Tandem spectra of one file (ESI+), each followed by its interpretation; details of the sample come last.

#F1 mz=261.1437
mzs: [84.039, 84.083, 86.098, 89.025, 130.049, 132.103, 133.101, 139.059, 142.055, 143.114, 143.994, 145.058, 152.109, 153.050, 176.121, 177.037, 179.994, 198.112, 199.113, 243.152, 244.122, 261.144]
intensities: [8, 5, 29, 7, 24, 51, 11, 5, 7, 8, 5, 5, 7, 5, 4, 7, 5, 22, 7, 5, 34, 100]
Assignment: [M+H]+ of C11H20N2O5; a weak lead is gamma-Glutamylleucine, CC(C)CC(NC(=O)CCC(N)C(=O)O)C(=O)O or something close to it. Observed at 1.5 min.
Structure candidates for C11H20N2O5 [M+H]+, most likely first: gamma-Glutamylleucine, CC(C)CC(NC(=O)CCC(N)C(=O)O)C(=O)O (44%) | gamma-Glu-Ile, CCC(C)C(NC(=O)CCC(N)C(=O)O)C(=O)O (30%) | 2-[[(4S)-4-amino-4-carboxybutanoyl]amino]hexanoic acid, CCCCC(NC(=O)CCC(N)C(=O)O)C(=O)O (7%) | something else (19%)
Peak assignments: 261.144 precursor | 244.122 C11H18NO5+ loss of NH3 | 198.112 C10H16NO3+ loss of CH5NO2 | 153.050 C3H9N2O5+ | 152.109 C9H14NO+ | 133.101 C10H13+ | 132.103 C6H14NO2+ | 130.049 C5H8NO3+ | 89.025 C3H5O3+ | 86.098 C5H12N+

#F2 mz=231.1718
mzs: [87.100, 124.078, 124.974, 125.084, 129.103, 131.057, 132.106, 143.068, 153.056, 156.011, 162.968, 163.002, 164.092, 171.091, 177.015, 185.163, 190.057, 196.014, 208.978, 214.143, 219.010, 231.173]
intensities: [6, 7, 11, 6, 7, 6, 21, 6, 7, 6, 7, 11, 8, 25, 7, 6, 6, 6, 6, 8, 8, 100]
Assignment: Ion formula probably C11H23N2O3+. A better scan would help confirm this. Observed at 1.5 min.

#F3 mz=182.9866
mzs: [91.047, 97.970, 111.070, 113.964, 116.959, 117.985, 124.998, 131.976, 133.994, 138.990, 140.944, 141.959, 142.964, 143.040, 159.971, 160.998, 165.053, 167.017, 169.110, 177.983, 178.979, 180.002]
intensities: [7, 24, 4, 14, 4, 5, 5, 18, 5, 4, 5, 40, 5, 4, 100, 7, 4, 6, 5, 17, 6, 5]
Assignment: Likely inorganic or metal-containing ion. Observed at 1.5 min.

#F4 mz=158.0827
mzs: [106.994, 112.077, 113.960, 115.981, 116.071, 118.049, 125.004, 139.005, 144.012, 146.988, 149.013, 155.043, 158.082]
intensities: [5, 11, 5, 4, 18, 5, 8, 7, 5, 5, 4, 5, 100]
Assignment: The ion is C7H12NO3+. A better scan would help confirm this. Observed at 1.6 min.

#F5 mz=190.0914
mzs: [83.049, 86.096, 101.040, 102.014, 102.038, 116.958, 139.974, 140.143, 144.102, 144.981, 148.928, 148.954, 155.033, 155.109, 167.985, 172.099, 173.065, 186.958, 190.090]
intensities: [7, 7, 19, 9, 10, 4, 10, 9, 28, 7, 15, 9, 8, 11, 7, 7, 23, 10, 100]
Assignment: C8H16NO2S+; most likely C8H15NO2S as [M+H]+. No structure assigned. A better scan would help confirm this. Observed at 1.6 min.
Peak assignments: 190.090 precursor | 173.065 C8H13O2S+ loss of NH3 | 144.102 C7H14NO2+ loss of CH2S | 102.038 C4H8NS+ loss of C4H8O2 | 101.040 C8H5+ loss of H11NO2S | 86.096 C5H12N+ | 83.049 C5H7O+

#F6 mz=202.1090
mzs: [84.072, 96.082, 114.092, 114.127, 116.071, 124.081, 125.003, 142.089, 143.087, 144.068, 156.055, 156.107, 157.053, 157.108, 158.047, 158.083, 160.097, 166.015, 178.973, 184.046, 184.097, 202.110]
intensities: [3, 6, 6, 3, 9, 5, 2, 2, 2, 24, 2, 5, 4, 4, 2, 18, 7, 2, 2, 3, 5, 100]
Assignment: Ion formula probably C9H16NO4+. Observed at 1.7 min.
Peak assignments: 202.110 precursor | 184.097 C9H14NO3+ loss of H2O | 160.097 C7H14NO3+ loss of C2H2O | 158.083 C7H12NO3+ loss of C2H4O | 144.068 C6H10NO3+ loss of C3H6O | 116.071 C5H10NO2+ loss of C4H6O2 | 114.092 C6H12NO+ loss of C3H4O3 | 96.082 C6H10N+

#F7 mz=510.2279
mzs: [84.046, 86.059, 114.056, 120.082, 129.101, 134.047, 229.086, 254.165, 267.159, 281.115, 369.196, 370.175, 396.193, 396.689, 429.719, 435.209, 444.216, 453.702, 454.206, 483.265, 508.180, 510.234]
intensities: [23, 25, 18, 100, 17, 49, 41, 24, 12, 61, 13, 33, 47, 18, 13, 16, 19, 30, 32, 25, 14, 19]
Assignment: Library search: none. No formula scored well. By mass alone: 120.082 C8H10N+, 114.056 C5H8NO2+, 84.046 C4H6NO+. Often a marker: 120.082 (phenylalanine immonium), 84.046 (glutamate or glutamine fragment); isomers are possible. Observed at 1.7 min.

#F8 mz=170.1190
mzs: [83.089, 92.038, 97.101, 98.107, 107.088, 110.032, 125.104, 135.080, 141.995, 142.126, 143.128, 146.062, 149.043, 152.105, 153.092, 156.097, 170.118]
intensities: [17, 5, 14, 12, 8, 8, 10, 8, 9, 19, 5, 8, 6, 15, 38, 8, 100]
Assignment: Ion formula probably C9H16NO2+. Observed at 1.9 min.

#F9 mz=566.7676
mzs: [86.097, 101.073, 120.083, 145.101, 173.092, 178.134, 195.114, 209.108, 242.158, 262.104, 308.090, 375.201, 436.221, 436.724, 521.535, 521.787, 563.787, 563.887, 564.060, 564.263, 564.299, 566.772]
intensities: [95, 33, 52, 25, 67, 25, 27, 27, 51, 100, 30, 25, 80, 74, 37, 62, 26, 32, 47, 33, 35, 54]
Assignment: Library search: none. No formula scored well. By mass alone: 101.073 C4H9N2O+, 86.097 C5H12N+. Often a marker: 86.097 (leucine or isoleucine immonium); isomers are possible. Observed at 1.9 min.

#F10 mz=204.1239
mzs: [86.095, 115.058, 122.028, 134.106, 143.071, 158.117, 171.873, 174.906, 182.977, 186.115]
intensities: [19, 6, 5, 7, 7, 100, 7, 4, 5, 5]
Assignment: Ion formula probably C9H18NO4+. A better scan would help confirm this. Observed at 1.9 min.

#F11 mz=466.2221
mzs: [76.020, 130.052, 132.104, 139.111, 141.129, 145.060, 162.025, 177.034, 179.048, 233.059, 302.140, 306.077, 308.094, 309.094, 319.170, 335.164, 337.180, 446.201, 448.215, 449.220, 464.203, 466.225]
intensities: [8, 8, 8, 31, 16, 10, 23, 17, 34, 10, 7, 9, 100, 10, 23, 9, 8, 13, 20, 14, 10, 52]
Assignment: [M+H]+ of C19H35N3O8S; a weak lead is CCCCCC(O)C(CCO)SCC(NC(=O)CCC(N)C(=O)O)C(=O)NCC(=O)O or something close to it. Observed at 1.9 min.
Structure candidates for C19H35N3O8S [M+H]+, most likely first: CCCCCC(O)C(CCO)SCC(NC(=O)CCC(N)C(=O)O)C(=O)NCC(=O)O (35%) | something else (65%)
Peak assignments: 466.225 precursor | 448.215 C19H34N3O7S+ loss of H2O | 337.180 C14H29N2O5S+ | 308.094 C10H18N3O6S+ | 306.077 C10H16N3O6S+ | 179.048 C8H7N2O3+ | 141.129 C9H17O+

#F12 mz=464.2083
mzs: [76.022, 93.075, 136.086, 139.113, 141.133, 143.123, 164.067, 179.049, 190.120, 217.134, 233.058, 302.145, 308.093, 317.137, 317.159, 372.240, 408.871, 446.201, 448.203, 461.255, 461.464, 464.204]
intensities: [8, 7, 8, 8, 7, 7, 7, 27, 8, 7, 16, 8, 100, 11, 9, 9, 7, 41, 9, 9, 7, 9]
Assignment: [M+H]+ of C19H33N3O8S; a weak lead is 4-hydroxynonenal glutathione, CCCCCC(O)C(CC=O)SCC(NC(=O)CCC(N)C(=O)O)C(=O)NCC(=O)O or something close to it. Observed at 2.0 min.
Structure candidates for C19H33N3O8S [M+H]+, most likely first: GSHNA, CCCCCC1OC(O)CC1SCC(NC(=O)CCC(N)C(=O)O)C(=O)NCC(=O)O (30%) | 4-hydroxynonenal glutathione, CCCCCC(O)C(CC=O)SCC(NC(=O)CCC(N)C(=O)O)C(=O)NCC(=O)O (12%) | something else (58%)
Peak assignments: 464.204 precursor | 446.201 C19H32N3O7S+ loss of H2O | 372.240 C19H34NO6+ loss of N2O2S | 317.137 C13H21N2O7+ | 308.093 C10H18N3O6S+ | 302.145 C14H24NO4S+ | 233.058 C11H9N2O4+ | 217.134 C13H17N2O+ | 190.120 C7H16N3O3+ | 164.067 C4H10N3O4+ | 139.113 C9H15O+ | 76.022 C2H6NS+

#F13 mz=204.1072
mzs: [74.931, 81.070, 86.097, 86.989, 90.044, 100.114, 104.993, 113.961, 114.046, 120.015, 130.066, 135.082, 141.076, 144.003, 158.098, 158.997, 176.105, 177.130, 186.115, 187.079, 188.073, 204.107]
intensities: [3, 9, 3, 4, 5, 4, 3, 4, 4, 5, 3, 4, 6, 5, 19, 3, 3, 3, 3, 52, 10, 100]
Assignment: The ion is C9H18NO2S+. A better scan would help confirm this. Observed at 2.0 min.
Peak assignments: 204.107 precursor | 187.079 C9H15O2S+ loss of NH3 | 135.082 C9H11O+ loss of H7NOS | 86.989 C3H3OS+ | 86.097 C5H12N+ | 81.070 C6H9+

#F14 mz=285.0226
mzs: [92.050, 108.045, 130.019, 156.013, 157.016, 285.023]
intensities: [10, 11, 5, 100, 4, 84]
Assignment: [M+H]+ of C10H9ClN4O2S; best candidate, uncertain: Sulfachloropyridazine, Nc1ccc(S(=O)(=O)Nc2ccc(Cl)nn2)cc1. Observed at 2.0 min.
Structure candidates for C10H9ClN4O2S [M+H]+, most likely first: Sulfachloropyridazine, Nc1ccc(S(=O)(=O)Nc2ccc(Cl)nn2)cc1 (59%) | Sulfaclozine, Nc1ccc(S(=O)(=O)Nc2cncc(Cl)n2)cc1 (4%) | something else (37%)
Peak assignments: 285.023 precursor | 156.013 C6H6NO2S+ | 108.045 C6H6NO+ | 92.050 C6H6N+

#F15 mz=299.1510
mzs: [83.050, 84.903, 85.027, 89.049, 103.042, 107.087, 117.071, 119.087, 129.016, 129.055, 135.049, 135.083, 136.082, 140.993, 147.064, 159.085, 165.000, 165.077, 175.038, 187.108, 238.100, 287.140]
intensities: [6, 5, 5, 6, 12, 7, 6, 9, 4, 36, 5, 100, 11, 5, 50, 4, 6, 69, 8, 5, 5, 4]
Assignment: The ion is C15H23O6+. A better scan would help confirm this. Observed at 2.1 min.

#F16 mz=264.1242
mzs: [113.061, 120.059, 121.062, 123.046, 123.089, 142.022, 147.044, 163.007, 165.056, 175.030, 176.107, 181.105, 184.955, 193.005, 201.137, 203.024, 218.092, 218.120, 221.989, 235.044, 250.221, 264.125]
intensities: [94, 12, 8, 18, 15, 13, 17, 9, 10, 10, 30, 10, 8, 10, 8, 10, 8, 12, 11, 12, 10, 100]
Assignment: C14H18NO4+; most likely C14H17NO4 as [M+H]+. No structure assigned. Observed at 2.1 min.
Peak assignments: 264.125 precursor | 218.120 C13H16NO2+ loss of CH2O2 | 176.107 C11H14NO+ loss of C3H4O3 | 165.056 C9H9O3+ loss of C5H9NO | 147.044 C9H7O2+ | 123.046 C7H7O2+ | 113.061 C6H9O2+

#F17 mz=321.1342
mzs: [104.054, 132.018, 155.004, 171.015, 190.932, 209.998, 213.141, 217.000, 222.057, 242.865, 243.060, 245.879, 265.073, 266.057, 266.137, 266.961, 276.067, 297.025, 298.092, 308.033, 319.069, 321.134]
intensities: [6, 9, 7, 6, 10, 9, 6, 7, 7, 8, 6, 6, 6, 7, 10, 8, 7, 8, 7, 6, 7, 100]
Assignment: Ion formula probably C15H22NaO6+. Another ion of the same compound would help confirm this. Observed at 2.1 min.

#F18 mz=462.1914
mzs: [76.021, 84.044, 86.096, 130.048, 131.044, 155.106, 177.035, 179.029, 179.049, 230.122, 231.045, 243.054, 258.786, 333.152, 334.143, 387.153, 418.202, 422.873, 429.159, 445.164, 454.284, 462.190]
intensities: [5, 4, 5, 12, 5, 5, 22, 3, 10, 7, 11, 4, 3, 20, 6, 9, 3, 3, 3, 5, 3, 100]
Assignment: C19H32N3O8S+; most likely C19H31N3O8S as [M+H]+. No structure assigned. A better scan would help confirm this. Observed at 2.1 min.
Peak assignments: 462.190 precursor | 445.164 C19H29N2O8S+ loss of NH3 | 418.202 C18H32N3O6S+ loss of CO2 | 333.152 C14H25N2O5S+ | 230.122 C11H20NO2S+ | 179.049 C5H11N2O3S+ | 179.029 C8H7N2OS+ | 86.096 C5H12N+ | 84.044 C4H6NO+ | 76.021 C2H6NS+

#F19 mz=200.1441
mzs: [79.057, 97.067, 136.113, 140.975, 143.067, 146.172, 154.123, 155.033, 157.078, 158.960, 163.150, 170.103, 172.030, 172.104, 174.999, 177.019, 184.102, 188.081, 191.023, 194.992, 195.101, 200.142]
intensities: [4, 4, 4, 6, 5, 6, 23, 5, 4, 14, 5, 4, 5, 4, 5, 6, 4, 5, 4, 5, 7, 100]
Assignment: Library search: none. No formula scored well. By mass alone: 163.150 C12H19+, 136.113 C9H14N+. Observed at 2.2 min.

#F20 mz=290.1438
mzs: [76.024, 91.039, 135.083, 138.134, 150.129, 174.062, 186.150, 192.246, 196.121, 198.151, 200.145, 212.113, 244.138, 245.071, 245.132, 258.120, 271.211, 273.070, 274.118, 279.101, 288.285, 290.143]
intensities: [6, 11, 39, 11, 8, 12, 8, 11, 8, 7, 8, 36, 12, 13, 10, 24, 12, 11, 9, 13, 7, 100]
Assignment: Ion formula probably C13H24NO4S+. A better scan would help confirm this. Observed at 2.2 min.

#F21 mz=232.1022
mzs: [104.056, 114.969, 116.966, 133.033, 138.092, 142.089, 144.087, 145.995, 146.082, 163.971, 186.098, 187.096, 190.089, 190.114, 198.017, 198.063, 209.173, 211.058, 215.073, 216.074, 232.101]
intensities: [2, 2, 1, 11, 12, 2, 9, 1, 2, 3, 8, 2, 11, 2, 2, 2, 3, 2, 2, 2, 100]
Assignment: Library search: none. Candidate ion formulas, none certain: C10H18NO3S+ (34% of fragment height). Precursor loses CH2O2 to 186.098. By mass alone: 146.082 C6H12NO3+. Observed at 2.2 min.

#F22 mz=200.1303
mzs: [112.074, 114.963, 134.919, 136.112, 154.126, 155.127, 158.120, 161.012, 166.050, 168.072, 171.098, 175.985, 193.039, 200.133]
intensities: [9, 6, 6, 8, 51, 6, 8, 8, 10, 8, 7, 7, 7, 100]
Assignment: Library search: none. No formula scored well. Precursor loses C2H2O to 158.120, CH2O2 to 154.126. Observed at 2.2 min.

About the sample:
Organism or sample type: Mus musculus
Acquired on: Bruker impact HD (Q-TOF)
Preparation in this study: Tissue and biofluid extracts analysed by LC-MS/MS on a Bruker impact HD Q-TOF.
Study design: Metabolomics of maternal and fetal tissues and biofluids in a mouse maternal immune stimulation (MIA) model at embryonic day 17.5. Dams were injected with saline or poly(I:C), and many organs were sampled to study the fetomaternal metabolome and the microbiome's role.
Time: embryonic day 17.5
Material: fetal brain
Treatment: saline (vehicle control)
Title: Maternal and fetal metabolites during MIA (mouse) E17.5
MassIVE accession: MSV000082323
